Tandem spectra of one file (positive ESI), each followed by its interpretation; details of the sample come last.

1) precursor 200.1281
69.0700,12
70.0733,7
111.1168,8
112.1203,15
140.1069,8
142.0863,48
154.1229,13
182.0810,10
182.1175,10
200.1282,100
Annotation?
Tentatively CC(=O)CC(C)N1CCCC1C(=O)O (C10H17NO3, [M+H]+). RT = 413 s.
Peak assignments: 200.1282 = C10H18NO3+ (precursor); 182.1175 = C10H16NO2+ loss of H2O; 154.1229 = C9H16NO+ loss of CH2O2; 142.0863 = C7H12NO2+ loss of C3H6O; 140.1069 = C8H14NO+ loss of C2H4O2; 111.1168 = C8H15+ loss of C2H3NO3; 69.0700 = C5H9+ loss of C5H9NO3
Chance of each structure for C10H17NO3 [M+H]+: CC(=O)CC(C)N1CCCC1C(=O)O (0.55); something else (0.45)

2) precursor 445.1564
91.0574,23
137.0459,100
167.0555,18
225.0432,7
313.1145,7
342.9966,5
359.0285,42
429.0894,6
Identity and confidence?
Likely siloxane background ion. RT = 404 s

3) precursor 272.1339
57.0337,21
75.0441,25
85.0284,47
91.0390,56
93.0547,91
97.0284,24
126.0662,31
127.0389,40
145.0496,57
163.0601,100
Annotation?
[M+NH4]+ of C9H18O8; a weak lead is 2-(alpha-galactosyl)glycerol, OCC(CO)OC1OC(CO)C(O)C(O)C1O or something close to it. Class: Glycerolipids. RT = 394 s.
Peak assignments: 163.0601 = C6H11O5+ loss of C3H11NO3; 145.0496 = C6H9O4+ loss of C3H13NO4; 127.0389 = C6H7O3+ loss of C3H15NO5; 97.0284 = C5H5O2+ loss of C4H17NO6; 93.0547 = C3H9O3+ loss of C6H13NO5; 91.0390 = C3H7O3+ loss of C6H15NO5; 85.0284 = C4H5O2+ loss of C5H17NO6; 75.0441 = C3H7O2+ loss of C6H15NO6; 57.0337 = C3H5O+
Chance of each structure for C9H18O8 [M+NH4]+: 2-(alpha-galactosyl)glycerol, OCC(CO)OC1OC(CO)C(O)C(O)C1O (0.61); OCC(O)COC1OC(CO)C(O)C(O)C1O (0.19); something else (0.20)

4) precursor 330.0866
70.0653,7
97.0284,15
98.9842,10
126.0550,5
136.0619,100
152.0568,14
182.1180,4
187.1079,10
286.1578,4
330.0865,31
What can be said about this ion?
Ranked ion formulas (unconfirmed): C11H16N5O5S+ (62% of fragment height). Top candidate: [M+H]+ of C11H15N5O5S. Under C11H16N5O5S+: peaks explained: 187.1079 C8H15N2O3+, 152.0568 C5H6N5O+, 136.0619 C5H6N5+, 126.0550 C6H8NO2+, 97.0284 C5H5O2+, 70.0653 C4H8N+. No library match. RT = 403 s

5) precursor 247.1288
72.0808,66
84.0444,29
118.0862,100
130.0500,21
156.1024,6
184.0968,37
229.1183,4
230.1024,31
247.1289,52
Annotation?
[M+H]+ of C10H18N2O5, probably gamma-glutamylvaline, CC(C)C(NC(=O)CCC(N)C(=O)O)C(=O)O. Class: Carboxylic acids and derivatives. RT = 414 s.
Peak assignments: 247.1289 = C10H19N2O5+ (precursor); 230.1024 = C10H16NO5+ loss of NH3; 184.0968 = C9H14NO3+ loss of CH5NO2; 156.1024 = C8H14NO2+ loss of C2H5NO3; 130.0500 = C5H8NO3+ loss of C5H11NO2; 118.0862 = C5H12NO2+ loss of C5H7NO3; 84.0444 = C4H6NO+ loss of C6H13NO4; 72.0808 = C4H10N+ valine immonium
Chance of each structure for C10H18N2O5 [M+H]+: gamma-glutamylvaline, CC(C)C(NC(=O)CCC(N)C(=O)O)C(=O)O (0.70); 2-amino-5-[[(1S)-1-carboxybutyl]amino]-5-oxopentanoic acid, CCCC(NC(=O)CCC(N)C(=O)O)C(=O)O (0.04); something else (0.26)

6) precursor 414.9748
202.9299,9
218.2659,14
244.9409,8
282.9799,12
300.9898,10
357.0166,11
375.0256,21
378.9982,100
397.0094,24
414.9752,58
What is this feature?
Neutral losses: HCl to 378.9982. Formula: undetermined. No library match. RT = 376 s

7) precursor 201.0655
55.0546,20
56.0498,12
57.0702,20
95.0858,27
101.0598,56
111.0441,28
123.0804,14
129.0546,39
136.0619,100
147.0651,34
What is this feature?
By mass alone: 136.0619 C5H6N5+, 123.0804 C8H11O+, 56.0498 C3H6N+, 55.0546 C4H7+. Formula: undetermined. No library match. RT = 378 s

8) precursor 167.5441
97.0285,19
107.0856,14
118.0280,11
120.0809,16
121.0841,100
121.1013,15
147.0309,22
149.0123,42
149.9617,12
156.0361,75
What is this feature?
Formula: undetermined. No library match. RT = 371 s

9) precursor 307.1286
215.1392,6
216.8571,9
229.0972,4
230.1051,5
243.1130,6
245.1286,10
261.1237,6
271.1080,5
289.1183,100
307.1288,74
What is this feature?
The ion is C15H19N2O5+. A better scan would help confirm this. RT = 421 s.
Peak assignments: 307.1288 = C15H19N2O5+ (precursor); 289.1183 = C15H17N2O4+ loss of H2O; 271.1080 = C15H15N2O3+ loss of 2 H2O; 261.1237 = C14H17N2O3+ loss of CH2O2; 245.1286 = C14H17N2O2+ loss of CH2O3; 243.1130 = C14H15N2O2+ loss of CH2O2 + H2O; 229.0972 = C13H13N2O2+ loss of C2H6O3

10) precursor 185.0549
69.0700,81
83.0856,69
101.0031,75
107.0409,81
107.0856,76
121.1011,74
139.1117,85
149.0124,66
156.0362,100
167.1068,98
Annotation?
Formula: undetermined. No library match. RT = 374 s

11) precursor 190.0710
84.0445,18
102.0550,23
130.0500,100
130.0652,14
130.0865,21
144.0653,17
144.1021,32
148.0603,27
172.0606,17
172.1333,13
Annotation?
Tentatively N-acetyl-dl-glutamic acid, CC(=O)NC(CCC(=O)O)C(=O)O (C7H11NO5, [M+H]+). Class: Carboxylic acids and derivatives. RT = 403 s.
Peak assignments: 172.0606 = C7H10NO4+ loss of H2O; 148.0603 = C5H10NO4+ loss of C2H2O; 144.0653 = C6H10NO3+ loss of CH2O2; 130.0500 = C5H8NO3+ loss of C2H4O2; 102.0550 = C4H8NO2+ loss of C3H4O3; 84.0445 = C4H6NO+ loss of C3H6O4
Chance of each structure for C7H11NO5 [M+H]+: N-acetyl-dl-glutamic acid, CC(=O)NC(CCC(=O)O)C(=O)O (0.54); something else (0.46)

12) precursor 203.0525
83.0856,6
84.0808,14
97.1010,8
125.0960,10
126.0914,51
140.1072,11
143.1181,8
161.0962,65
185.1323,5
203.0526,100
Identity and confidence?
Formula: undetermined. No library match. RT = 384 s

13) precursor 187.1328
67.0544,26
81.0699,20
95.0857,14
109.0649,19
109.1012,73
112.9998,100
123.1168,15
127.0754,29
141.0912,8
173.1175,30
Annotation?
Ion C10H19O3+, likely [M+H]+ of C10H18O3; structure open. RT = 389 s.
Peak assignments: 173.1175 = C9H17O3+ loss of CH2; 141.0912 = C8H13O2+ loss of C2H6O; 127.0754 = C7H11O2+ loss of C3H8O; 123.1168 = C9H15+ loss of CH2O2 + H2O; 109.1012 = C8H13+ loss of C2H6O3; 109.0649 = C7H9O+ loss of C3H10O2; 95.0857 = C7H11+ loss of C3H8O3; 81.0699 = C6H9+ loss of C4H10O3; 67.0544 = C5H7+ loss of C5H12O3

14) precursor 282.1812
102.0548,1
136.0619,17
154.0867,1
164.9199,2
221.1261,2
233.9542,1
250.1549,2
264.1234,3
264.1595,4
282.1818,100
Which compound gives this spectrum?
By mass alone: 154.0867 C8H12NO2+, 102.0548 C4H8NO2+. Formula: undetermined. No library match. RT = 408 s

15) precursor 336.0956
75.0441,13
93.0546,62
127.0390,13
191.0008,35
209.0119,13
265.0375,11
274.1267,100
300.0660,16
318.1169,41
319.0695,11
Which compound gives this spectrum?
Ion C9H22NO10S+, likely [M+NH4]+ of C9H18O10S; structure open. RT = 421 s.
Peak assignments: 319.0695 = C9H19O10S+ loss of NH3; 265.0375 = C9H13O7S+ loss of H9NO3; 209.0119 = C6H9O6S+ loss of C3H13NO4; 191.0008 = C6H7O5S+ loss of C3H15NO5; 127.0390 = C6H7O3+; 93.0546 = C3H9O3+; 75.0441 = C3H7O2+
Chance of each structure for C9H18O10S [M+NH4]+: O=S(=O)(O)CC1OC(OCC(O)CO)C(O)C(O)C1O (0.18); something else (0.82)

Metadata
Listed for the study as a whole: Synechococcus, environmental samples
MS platform: Q Exactive HF
Preparation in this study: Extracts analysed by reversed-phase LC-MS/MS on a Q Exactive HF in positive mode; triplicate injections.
Material: algae extract
Method: positive mode LC-MS/MS, Q Exactive HF
Project: DOM Interlab-LCMS 2021 - Lab24
Keywords: InterLab Study, DOM
Repository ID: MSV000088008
